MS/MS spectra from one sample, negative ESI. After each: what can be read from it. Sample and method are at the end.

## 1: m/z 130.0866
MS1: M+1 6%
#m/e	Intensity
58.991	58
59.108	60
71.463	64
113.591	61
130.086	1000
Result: Best ion formula, uncertain: C6H12NO2-. A better scan would help confirm this. Elutes at 2.1 min. Energy setting: 57.

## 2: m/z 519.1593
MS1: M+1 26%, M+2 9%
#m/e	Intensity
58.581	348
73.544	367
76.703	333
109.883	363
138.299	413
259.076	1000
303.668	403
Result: Ion formula C20H31N4O8S2-; adduct and structure open. This ion alone may not settle the call. Much of the strong signal is not assigned to this ion. Elutes at 2.1 min. Energy setting: 57.

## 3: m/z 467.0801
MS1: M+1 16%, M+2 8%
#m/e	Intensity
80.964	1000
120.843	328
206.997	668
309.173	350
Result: Likely inorganic or metal-containing ion. A better scan would help confirm this. Elutes at 2.1 min. Energy setting: 57.

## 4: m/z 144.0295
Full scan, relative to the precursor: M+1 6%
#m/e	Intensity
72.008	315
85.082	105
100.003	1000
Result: Likely formula C5H7NO4 ([M-H]-, ion C5H6NO4-). Elutes at 2.1 min. Energy setting: 57.
Peaks: 72.008: C2H2NO2- (C3H4O2 lost); 100.003: C3H2NO3- (C2H4O lost)

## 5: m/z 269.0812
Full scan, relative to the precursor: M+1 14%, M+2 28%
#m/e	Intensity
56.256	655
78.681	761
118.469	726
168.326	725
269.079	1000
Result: Ion formula C11H14ClN4O2-; adduct and structure open. This ion alone may not settle the call. Much of the strong signal is not assigned to this ion. Elutes at 2.1 min. Energy setting: 57.

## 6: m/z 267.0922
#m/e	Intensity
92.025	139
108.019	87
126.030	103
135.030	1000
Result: Best ion formula, uncertain: C11H15N4O2S-. The spectrum may be mixed. Elutes at 2.1 min. Energy setting: 57.
Possible structures for C11H16N4O2S [M-H]- (probability): CSCCC1NC(=O)C(Cc2cnc[nH]2)NC1=O (in silico) 14%; none of these 86%
Peaks: 92.025: C4H2N3-; 108.019: C4H2N3O-; 126.030: C4H4N3O2-; 135.030: C5H3N4O-

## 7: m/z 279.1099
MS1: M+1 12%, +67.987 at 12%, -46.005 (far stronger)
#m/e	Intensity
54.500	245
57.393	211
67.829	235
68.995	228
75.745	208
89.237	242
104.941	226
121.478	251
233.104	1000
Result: Ion formula C12H15N4O4-; adduct and structure open. A better scan would help confirm this. Much of the strong signal is not assigned to this ion. Elutes at 2.1 min. Energy setting: 57.

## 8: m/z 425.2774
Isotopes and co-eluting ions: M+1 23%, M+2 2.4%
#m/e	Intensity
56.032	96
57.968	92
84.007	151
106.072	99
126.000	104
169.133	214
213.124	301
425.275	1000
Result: Likely formula C21H38N4O5 ([M-H]-, ion C21H37N4O5-). Class: Polypeptides. Elutes at 2.1 min. Energy setting: 57.
Possible structures for C21H38N4O5 [M-H]- (probability): CC(C)CC(NC(=O)C(N)C(C)C)C(=O)N1CCCC1C(=O)NC(C(=O)O)C(C)C 5%; CCC(C)C(NC(=O)C(N)C(C)C)C(=O)N1CCCC1C(=O)NC(C(=O)O)C(C)C (in silico) 4%; CC(C)CC(N)C(=O)NC(C(=O)N1CCCC1C(=O)NC(C(=O)O)C(C)C)C(C)C (in silico) 3%; CCC(C)C(N)C(=O)NC(C(=O)N1CCCC1C(=O)NC(C(=O)O)C(C)C)C(C)C (in silico) 3%; none of these 85%
Peaks: 169.133: C9H17N2O-; 213.124: C10H17N2O3-; 425.275: precursor

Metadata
Instrument: Thermo Q Exactive HF hybrid Orbitrap
Dose: 20 µM
Treatment: Piroxicam
Material: bacterial growth medium
Run type: medium control
Medium: Brain Heart Infusion
Run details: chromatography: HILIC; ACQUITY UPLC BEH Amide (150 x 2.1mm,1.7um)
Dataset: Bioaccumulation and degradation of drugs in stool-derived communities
